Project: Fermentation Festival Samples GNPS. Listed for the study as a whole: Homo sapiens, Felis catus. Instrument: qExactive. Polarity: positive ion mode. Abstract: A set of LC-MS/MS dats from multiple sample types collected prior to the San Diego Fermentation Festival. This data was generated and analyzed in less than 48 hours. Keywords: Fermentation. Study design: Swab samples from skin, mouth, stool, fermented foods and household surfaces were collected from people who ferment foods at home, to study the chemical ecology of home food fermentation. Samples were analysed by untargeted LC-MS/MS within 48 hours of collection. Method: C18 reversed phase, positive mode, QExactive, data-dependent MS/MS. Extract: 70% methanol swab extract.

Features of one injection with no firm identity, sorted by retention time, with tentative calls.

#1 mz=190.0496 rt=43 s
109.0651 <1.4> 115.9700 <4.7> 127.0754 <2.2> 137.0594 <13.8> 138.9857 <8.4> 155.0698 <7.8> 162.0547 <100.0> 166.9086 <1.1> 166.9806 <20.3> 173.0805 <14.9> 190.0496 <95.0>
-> No formula scored well. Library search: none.

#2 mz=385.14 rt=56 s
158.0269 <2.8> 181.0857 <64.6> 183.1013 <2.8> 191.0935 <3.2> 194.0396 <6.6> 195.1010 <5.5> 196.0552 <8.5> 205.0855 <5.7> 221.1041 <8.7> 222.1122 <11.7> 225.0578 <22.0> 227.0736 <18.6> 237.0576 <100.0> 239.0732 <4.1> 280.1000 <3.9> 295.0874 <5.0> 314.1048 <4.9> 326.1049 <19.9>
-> No formula scored well. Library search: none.

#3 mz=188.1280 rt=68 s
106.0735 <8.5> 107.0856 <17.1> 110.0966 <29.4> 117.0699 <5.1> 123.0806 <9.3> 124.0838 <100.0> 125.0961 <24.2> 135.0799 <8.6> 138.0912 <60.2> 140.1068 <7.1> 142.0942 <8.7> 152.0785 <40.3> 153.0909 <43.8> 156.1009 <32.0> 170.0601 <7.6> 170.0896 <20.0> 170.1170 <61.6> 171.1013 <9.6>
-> Small ions: 171.1013 C9H15O3+, 140.1068 C8H14NO+, 125.0961 C8H13O+, 110.0966 C7H12N+. No formula scored well. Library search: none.

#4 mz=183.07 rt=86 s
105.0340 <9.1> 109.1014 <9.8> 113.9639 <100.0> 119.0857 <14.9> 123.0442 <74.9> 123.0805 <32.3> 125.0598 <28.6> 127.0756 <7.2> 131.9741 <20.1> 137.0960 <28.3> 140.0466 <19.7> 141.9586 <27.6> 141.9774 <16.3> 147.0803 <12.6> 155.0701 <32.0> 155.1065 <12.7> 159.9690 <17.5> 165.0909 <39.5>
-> Small ions: 137.0960 C9H13O+, 123.0805 C8H11O+, 119.0857 C9H11+, 109.1014 C8H13+. No formula scored well. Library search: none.

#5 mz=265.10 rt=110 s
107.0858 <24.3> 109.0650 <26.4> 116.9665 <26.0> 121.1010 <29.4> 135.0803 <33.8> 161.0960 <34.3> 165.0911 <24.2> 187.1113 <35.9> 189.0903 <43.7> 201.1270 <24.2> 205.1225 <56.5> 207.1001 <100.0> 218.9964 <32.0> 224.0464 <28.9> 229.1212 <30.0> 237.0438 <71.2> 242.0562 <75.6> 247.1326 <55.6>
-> Small ions: 165.0911 C10H13O2+, 135.0803 C9H11O+, 109.0650 C7H9O+, 107.0858 C8H11+. No formula scored well. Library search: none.

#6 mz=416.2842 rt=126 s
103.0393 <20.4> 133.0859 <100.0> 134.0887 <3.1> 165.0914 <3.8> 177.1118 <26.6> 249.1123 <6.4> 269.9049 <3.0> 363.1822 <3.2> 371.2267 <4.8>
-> Small ions: 133.0859 C6H13O3+, 103.0393 C4H7O3+. No formula scored well. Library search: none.

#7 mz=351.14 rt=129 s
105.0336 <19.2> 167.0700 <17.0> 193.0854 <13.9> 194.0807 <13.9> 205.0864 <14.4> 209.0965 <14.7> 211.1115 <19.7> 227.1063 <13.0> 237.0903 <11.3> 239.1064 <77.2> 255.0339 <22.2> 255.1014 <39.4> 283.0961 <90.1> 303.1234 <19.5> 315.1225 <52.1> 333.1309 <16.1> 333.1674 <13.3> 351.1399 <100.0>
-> No formula scored well. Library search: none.

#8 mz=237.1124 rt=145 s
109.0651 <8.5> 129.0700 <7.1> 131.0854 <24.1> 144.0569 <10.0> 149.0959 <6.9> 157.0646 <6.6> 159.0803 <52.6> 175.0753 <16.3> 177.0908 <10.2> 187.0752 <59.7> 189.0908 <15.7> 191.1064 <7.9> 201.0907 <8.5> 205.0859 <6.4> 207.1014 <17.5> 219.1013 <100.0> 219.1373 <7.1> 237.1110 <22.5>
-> Small ions: 149.0959 C10H13O+, 131.0854 C10H11+, 129.0700 C10H9+, 109.0651 C7H9O+. No formula scored well. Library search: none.
